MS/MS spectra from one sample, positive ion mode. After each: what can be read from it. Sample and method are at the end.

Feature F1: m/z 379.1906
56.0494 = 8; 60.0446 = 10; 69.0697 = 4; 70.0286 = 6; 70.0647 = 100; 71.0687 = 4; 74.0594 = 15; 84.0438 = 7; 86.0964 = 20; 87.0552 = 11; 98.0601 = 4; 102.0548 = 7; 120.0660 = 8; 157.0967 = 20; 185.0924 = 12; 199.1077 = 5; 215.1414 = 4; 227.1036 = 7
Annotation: By mass alone: 120.0660 C4H10NO3+, 102.0548 C4H8NO2+, 87.0552 C3H7N2O+, 86.0964 C5H12N+, 70.0647 C4H8N+, 70.0286 C3H4NO+, 60.0446 C2H6NO+, 56.0494 C3H6N+. Commonly read as 86.0964 (leucine or isoleucine immonium), 70.0647 (proline immonium), though other structures fit. It comes off at 425 s.

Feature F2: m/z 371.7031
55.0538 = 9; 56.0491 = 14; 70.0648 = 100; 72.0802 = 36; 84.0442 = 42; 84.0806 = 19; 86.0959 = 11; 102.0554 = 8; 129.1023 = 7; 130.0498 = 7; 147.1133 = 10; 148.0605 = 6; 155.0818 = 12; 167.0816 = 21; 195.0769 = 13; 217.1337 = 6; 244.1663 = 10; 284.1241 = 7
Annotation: By mass alone: 167.0816 C8H11N2O2+, 155.0818 C7H11N2O2+, 148.0605 C5H10NO4+, 147.1133 C6H15N2O2+, 130.0498 C5H8NO3+, 129.1023 C6H13N2O+, 102.0554 C4H8NO2+, 84.0806 C5H10N+, 84.0442 C4H6NO+, 70.0648 C4H8N+, 56.0491 C3H6N+, 55.0538 C4H7+. Commonly read as 84.0806 (lysine or pipecolate immonium), 84.0442 (glutamate or glutamine fragment), 70.0648 (proline immonium), though other structures fit. It comes off at 458 s.

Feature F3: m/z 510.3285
56.0496 = 3; 70.0647 = 52 C4H8N+; 71.0681 = 3; 72.0806 = 33 C4H10N+; 84.0435 = 2; 86.0963 = 7 C5H12N+; 110.0719 = 3; 116.0708 = 8 C5H10NO2+; 120.0800 = 2; 169.1339 = 2; 171.1496 = 8 C9H19N2O+; 197.1289 = 11 C10H17N2O2+; 199.1437 = 23 C10H19N2O2+; 213.1239 = 100 C10H17N2O3+; 214.1271 = 10
Annotation: [M+H]+ of C25H43N5O6; a weak lead is CC(C)C(N)C(=O)NC(C(=O)NC(C(=O)N1CCCC1C(=O)N1CCCC1C(=O)O)C(C)C)C(C)C or something close to it. Likely class: Polypeptides. Estimated probability 0.65. It comes off at 453 s.
Structure candidates for C25H43N5O6 [M+H]+, most likely first: CC(C)C(N)C(=O)NC(C(=O)NC(C(=O)N1CCCC1C(=O)N1CCCC1C(=O)O)C(C)C)C(C)C: 65%; none of these: 35%

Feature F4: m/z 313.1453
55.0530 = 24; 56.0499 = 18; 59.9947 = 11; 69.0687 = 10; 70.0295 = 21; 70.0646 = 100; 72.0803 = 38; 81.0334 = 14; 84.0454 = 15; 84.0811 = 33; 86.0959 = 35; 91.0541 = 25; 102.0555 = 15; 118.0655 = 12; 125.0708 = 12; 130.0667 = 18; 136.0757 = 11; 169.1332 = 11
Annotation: By mass alone: 118.0655 C8H8N+, 102.0555 C4H8NO2+, 91.0541 C7H7+, 84.0811 C5H10N+, 81.0334 C5H5O+, 56.0499 C3H6N+. Commonly read as 91.0541 (benzyl or tropylium), 84.0811 (lysine or pipecolate immonium), though other structures fit. It comes off at 430 s.

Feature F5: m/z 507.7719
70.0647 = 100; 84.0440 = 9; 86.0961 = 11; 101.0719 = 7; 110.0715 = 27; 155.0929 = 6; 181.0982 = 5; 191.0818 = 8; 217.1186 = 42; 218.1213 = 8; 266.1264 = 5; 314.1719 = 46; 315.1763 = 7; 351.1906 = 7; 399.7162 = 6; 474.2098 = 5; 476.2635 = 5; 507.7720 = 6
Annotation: By mass alone: 155.0929 C6H11N4O+, 110.0715 C5H8N3+, 86.0961 C5H12N+, 84.0440 C4H6NO+, 70.0647 C4H8N+. Commonly read as 110.0715 (histidine immonium), 70.0647 (proline immonium), though other structures fit. It comes off at 421 s.

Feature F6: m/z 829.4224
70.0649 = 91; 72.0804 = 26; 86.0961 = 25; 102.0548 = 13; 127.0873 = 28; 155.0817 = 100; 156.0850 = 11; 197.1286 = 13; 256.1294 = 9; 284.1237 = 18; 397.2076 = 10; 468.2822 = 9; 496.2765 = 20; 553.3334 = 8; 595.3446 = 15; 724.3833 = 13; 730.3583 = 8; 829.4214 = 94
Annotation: By mass alone: 155.0817 C7H11N2O2+, 127.0873 C6H11N2O+, 102.0548 C4H8NO2+, 86.0961 C5H12N+, 72.0804 C4H10N+, 70.0649 C4H8N+. Commonly read as 86.0961 (leucine or isoleucine immonium), 70.0649 (proline immonium), though other structures fit. It comes off at 450 s.

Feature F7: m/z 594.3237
70.0646 = 100 C4H8N+; 71.0682 = 4; 84.0446 = 4; 86.0952 = 4; 110.0728 = 6; 127.0868 = 27 C6H11N2O+; 129.1028 = 3; 155.0818 = 28 C7H11N2O2+; 183.1499 = 8 C10H19N2O+; 217.1178 = 3; 230.1142 = 26; 231.1169 = 4; 252.1342 = 7 C12H18N3O3+; 314.1728 = 5 C15H20N7O+; 337.2234 = 16; 338.2289 = 5; 365.2187 = 20; 594.3254 = 21 C27H44N7O8+ (precursor)
Annotation: [M+H]+ of C27H43N7O8; a weak lead is CCC(C)C(NC(=O)C1CCCN1C(=O)CNC(=O)C1CCCN1)C(=O)N1CCCC1C(=O)NC(CC(N)=O)C(=O)O or something close to it. Estimated probability 0.56. It comes off at 437 s.
Structure candidates for C27H43N7O8 [M+H]+, most likely first: CCC(C)C(NC(=O)C1CCCN1C(=O)CNC(=O)C1CCCN1)C(=O)N1CCCC1C(=O)NC(CC(N)=O)C(=O)O: 56%; none of these: 44%

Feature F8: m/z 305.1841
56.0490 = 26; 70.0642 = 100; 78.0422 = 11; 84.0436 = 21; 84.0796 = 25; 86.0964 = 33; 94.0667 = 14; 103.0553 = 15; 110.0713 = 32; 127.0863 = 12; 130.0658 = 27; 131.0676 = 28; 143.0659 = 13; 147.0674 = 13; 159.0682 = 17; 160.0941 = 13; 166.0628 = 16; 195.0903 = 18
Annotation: By mass alone: 110.0713 C5H8N3+, 86.0964 C5H12N+, 56.0490 C3H6N+. Commonly read as 110.0713 (histidine immonium), 86.0964 (leucine or isoleucine immonium), though other structures fit. It comes off at 436 s.

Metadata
Species: Pseudomonas aeruginosa
Mass spectrometer: timsTOF Pro
Study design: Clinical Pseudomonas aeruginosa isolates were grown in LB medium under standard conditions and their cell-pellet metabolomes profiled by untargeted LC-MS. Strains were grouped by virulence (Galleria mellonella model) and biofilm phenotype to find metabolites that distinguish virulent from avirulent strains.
Medium: LB medium
Material: bacterial cell pellet
Method: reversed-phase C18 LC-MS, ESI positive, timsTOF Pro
Time: grown to OD600 about 2
Extract: methanol
Strain: isolate MHH17704
Project: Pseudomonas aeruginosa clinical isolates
Keywords: Pseudomonas aeruginosa
Repository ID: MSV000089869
